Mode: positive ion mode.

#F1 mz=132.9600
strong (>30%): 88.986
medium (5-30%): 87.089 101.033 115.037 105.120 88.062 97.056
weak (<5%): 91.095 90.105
Reads as inorganic or metal-containing ion. A better scan would help confirm this. Estimated probability 0.78. Elutes at 72 s.

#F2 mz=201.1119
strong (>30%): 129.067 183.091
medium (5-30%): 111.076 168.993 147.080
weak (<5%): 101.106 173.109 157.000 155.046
Tentative composition C10H17O4+. A better scan would help confirm this. Some main peaks are unassigned, so the spectrum may be mixed. Elutes at 75 s.

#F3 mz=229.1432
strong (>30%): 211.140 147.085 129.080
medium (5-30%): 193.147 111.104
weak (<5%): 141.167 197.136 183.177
Tentative composition C12H21O4+. A better scan would help confirm this. Some main peaks are unassigned, so the spectrum may be mixed. Elutes at 76 s.

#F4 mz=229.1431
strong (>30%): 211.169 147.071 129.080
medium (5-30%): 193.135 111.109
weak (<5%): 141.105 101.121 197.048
The ion is C12H21O4+. A better scan would help confirm this. Some main peaks are unassigned, so the spectrum may be mixed. Elutes at 75 s.

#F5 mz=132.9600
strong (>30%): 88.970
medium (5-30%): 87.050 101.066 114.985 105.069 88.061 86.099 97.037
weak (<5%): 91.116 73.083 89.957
Reads as inorganic or metal-containing ion. A better scan would help confirm this. Estimated probability 0.78. Elutes at 75 s.

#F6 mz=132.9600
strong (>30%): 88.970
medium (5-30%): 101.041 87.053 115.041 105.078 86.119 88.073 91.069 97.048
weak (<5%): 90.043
Reads as inorganic or metal-containing ion. A better scan would help confirm this. Estimated probability 0.78. Elutes at 77 s.

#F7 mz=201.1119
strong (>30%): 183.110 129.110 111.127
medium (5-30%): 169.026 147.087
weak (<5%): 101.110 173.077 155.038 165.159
Tentative composition C10H17O4+. A better scan would help confirm this. Some main peaks are unassigned, so the spectrum may be mixed. Elutes at 77 s.

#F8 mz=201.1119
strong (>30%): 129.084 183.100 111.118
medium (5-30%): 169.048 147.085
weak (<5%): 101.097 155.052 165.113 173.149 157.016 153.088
Tentative composition C10H17O4+. A better scan would help confirm this. Elutes at 73 s.

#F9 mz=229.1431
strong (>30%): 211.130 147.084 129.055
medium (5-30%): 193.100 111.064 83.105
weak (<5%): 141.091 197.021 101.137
C12H21O4+; most likely C12H20O4 as [M+H]+. No structure assigned. Elutes at 71 s.

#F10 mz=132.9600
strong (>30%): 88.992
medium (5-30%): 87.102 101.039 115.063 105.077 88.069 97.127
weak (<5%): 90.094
Reads as inorganic or metal-containing ion. A better scan would help confirm this. Estimated probability 0.78. Elutes at 73 s.

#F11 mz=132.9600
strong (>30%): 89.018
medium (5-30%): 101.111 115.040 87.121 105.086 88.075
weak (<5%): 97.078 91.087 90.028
Reads as inorganic or metal-containing ion. A better scan would help confirm this. Estimated probability 0.78. Elutes at 74 s.

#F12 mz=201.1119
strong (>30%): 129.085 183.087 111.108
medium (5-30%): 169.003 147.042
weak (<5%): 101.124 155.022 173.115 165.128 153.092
Tentative composition C10H17O4+. A better scan would help confirm this. Some main peaks are unassigned, so the spectrum may be mixed. Elutes at 74 s.

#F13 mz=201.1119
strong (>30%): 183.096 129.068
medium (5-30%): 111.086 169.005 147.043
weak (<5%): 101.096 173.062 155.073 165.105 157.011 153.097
Tentative composition C10H17O4+. A better scan would help confirm this. Some main peaks are unassigned, so the spectrum may be mixed. Elutes at 72 s.

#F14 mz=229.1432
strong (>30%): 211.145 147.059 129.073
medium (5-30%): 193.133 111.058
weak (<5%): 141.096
The ion is C12H21O4+. A better scan would help confirm this. Some main peaks are unassigned, so the spectrum may be mixed. Elutes at 73 s.

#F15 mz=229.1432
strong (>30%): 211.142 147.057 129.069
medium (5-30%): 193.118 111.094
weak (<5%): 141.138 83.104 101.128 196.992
Tentative composition C12H21O4+. A better scan would help confirm this. Some main peaks are unassigned, so the spectrum may be mixed. Elutes at 74 s.

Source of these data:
Source: Homo sapiens
Instrument: LTQ Orbitrap Velos (Thermo Scientific)
Run details: material: maternal plasma
Dataset: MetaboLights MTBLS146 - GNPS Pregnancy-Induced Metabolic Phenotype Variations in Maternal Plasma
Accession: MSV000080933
